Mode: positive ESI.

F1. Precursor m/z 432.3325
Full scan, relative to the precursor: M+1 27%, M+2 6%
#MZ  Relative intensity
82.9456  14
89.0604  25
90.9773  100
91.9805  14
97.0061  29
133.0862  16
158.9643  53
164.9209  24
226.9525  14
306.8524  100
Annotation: By mass alone: 133.0862 C6H13O3+. Often a marker: 133.0862 (polyethylene glycol unit); isomers are possible. It comes off at 4.5 min. CE 27.5.

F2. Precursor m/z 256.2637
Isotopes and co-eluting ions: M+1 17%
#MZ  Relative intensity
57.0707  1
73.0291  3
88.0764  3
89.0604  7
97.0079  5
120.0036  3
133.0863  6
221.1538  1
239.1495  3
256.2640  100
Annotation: Ion formula probably C16H34NO+. This spectrum alone may not be enough to confirm it. It comes off at 4.5 min. CE 27.5.

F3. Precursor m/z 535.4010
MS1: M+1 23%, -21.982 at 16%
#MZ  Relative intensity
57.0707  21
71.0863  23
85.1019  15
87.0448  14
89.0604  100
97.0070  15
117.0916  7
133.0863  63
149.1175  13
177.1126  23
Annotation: Likely multiply charged ion. Another ion of the same compound would help confirm this. (p = 0.90). It comes off at 4.5 min. CE 27.5.

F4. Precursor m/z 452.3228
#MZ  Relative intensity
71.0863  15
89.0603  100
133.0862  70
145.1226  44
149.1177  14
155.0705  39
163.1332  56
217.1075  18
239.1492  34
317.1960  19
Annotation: Likely Bis[2-(2-butoxyethoxy)ethyl] hexandioate, CCCCOCCOCCOC(=O)CCCCC(=O)OCCOCCOCCCC (C22H42O8, [M+NH4]+). (p = 0.72) The spectrum may be mixed. It comes off at 4.5 min. CE 27.5.
Peak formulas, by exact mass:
  71.0863 = C5H11+
  89.0603 = C4H9O2+
  133.0862 = C6H13O3+
  145.1226 = C8H17O2+ (piece *CCOCCOCCCC)
  149.1177 = C7H17O3+
  155.0705 = C8H11O3+
  163.1332 = C8H19O3+ (piece *OCCOCCOCCCC)
  217.1075 = C10H17O5+
  239.1492 = C10H23O6+
Ranked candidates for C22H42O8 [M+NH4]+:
  Bis[2-(2-butoxyethoxy)ethyl] hexandioate, CCCCOCCOCCOC(=O)CCCCC(=O)OCCOCCOCCCC, p=72%
  not listed, p=28%

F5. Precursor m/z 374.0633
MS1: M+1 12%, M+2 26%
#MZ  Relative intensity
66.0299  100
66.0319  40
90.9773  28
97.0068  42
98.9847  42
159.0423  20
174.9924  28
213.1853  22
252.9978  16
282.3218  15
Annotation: Likely inorganic or metal-containing ion. This scan alone may not settle the call. (p = 0.78). It comes off at 4.5 min. CE 27.5.

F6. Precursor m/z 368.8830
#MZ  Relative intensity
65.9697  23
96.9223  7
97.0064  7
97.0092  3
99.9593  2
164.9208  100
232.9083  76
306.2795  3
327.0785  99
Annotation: Likely inorganic or metal-containing ion. (p = 0.80) The spectrum may be mixed. It comes off at 4.5 min. CE 27.5.

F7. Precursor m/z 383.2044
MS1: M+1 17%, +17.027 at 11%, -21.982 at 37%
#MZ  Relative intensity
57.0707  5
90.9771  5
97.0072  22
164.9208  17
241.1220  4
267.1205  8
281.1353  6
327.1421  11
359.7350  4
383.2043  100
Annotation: Ion formula probably C18H32NaO7+. It comes off at 4.5 min. CE 27.5.

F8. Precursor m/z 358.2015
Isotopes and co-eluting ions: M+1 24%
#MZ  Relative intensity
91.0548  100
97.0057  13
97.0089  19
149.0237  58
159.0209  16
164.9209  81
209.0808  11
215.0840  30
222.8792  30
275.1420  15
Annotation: Ion formula probably C21H28NO4+. This spectrum alone may not be enough to confirm it. It comes off at 4.6 min. CE 27.5.

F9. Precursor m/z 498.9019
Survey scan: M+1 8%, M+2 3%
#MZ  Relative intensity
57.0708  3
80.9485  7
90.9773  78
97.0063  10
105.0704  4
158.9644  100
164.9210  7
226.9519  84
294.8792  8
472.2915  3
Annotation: Likely salt cluster ion: C7H3O10F6Na6+. (p = 0.96). It comes off at 4.6 min. CE 27.5.

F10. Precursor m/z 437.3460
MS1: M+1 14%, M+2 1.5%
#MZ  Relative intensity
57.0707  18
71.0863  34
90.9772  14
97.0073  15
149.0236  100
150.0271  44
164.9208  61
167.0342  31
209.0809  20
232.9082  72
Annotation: Ion formula C26H46NO4+; adduct and structure open. The selected precursor is its M+1 isotope peak. It comes off at 4.6 min. CE 27.5.

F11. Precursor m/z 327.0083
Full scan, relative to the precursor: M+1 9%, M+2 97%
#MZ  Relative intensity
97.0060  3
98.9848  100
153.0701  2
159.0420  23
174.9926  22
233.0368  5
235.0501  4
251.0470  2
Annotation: Ion formula probably C9H19Cl3O4P+. It comes off at 4.6 min. CE 27.5.

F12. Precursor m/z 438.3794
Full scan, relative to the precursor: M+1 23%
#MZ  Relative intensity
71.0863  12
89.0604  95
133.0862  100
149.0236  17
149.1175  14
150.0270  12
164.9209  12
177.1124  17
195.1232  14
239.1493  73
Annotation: Ion C23H52NO6+, likely [M+NH4]+ of C23H48O6; structure open. Class: Organooxygen compounds. (p = 0.86). It comes off at 4.6 min. CE 27.5.
Peak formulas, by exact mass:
  71.0863 = C5H11+
  149.1175 = C7H17O3+
  195.1232 = C8H19O5+
  239.1493 = C10H23O6+ (C13H29N lost)
Ranked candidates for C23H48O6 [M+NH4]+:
  2-[2-[2-[2-(2-tridecoxyethoxy)ethoxy]ethoxy]ethoxy]ethanol, CCCCCCCCCCCCCOCCOCCOCCOCCOCCO, p=13%
  CCCCCCCCCCCC(C)OCCOCCOCCOCCOCCO (in silico), p=8%
  CCCCCCCC(CCCCC)OCCOCCOCCOCCOCCO, p=3%
  not listed, p=76%

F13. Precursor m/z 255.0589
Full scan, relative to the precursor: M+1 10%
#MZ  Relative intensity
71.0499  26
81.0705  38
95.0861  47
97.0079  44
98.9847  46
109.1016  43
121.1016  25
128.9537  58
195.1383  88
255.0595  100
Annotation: Unknown. It comes off at 4.6 min. CE 27.5.

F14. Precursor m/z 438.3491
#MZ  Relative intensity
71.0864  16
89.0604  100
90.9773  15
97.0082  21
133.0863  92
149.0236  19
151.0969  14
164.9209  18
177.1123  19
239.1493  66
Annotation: Tentatively Diisononyl phthalate, CC(C)CCCCCCOC(=O)c1ccccc1C(=O)OCCCCCCC(C)C or a related isomer (C26H42O4, [M+NH4]+). Class: Benzene and substituted derivatives. The selected precursor is its M+2 isotope peak. (p = 0.57) The spectrum may be mixed. It comes off at 4.6 min. CE 27.5.

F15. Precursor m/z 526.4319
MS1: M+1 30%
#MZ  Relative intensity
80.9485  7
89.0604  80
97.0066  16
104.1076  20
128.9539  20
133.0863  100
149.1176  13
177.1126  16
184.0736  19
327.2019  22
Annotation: Ion C27H60NO8+, likely [M+NH4]+ of C27H56O8; structure open. (p = 0.89). It comes off at 4.7 min. CE 27.5.
Peak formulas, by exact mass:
  149.1176 = C7H17O3+
  184.0736 = C9H12O4+•
  327.2019 = C14H31O8+ (C13H29N lost)
Ranked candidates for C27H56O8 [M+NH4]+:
  CCCCCCCCCCCCCOCCOCCOCCOCCOCCOCCOCCO, p=27%
  CC(C)CCCCCCCCCCOCCOCCOCCOCCOCCOCCOCCO, p=7%
  CCCCCCCCCCCC(C)OCCOCCOCCOCCOCCOCCOCCO (in silico), p=4%
  not listed, p=62%

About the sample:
Species: Homo sapiens
MS platform: Thermo Q Exactive Orbitrap
Preparation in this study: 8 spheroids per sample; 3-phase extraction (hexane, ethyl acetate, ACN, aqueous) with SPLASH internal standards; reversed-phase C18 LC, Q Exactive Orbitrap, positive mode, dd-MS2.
Time: day 6
Extract: ACN phase
Treatment: adipogenic differentiation cocktail
Method: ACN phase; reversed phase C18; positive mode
Material: Adipocyte spheroids
Strain: TERT-hWA
Project: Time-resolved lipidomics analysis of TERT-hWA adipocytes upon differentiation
